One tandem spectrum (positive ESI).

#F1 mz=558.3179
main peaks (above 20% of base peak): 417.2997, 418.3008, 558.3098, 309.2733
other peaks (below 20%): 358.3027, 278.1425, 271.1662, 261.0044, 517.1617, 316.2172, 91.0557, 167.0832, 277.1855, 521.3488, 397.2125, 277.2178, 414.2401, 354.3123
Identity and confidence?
Ion formula probably C28H49NO8P+. Likely class: Glycerophospholipids. (p = 0.79). Observed at 6.3 min.
Peak assignments: 167.0832 C6H16O3P+; 271.1662 C11H28O5P+; 277.2178 C18H29O2+; 397.2125 C21H34O5P+ (loss of C7H15NO3); 414.2401 C21H37NO5P+ (loss of C7H12O3); 417.2997 C26H41O4+ (loss of C2H8NO4P)

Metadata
Species: Homo sapiens
Mass spectrometer: maXis
Preparation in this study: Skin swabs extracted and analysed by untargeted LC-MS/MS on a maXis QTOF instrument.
Clinical group: psoriasis
Material: skin swab
Study: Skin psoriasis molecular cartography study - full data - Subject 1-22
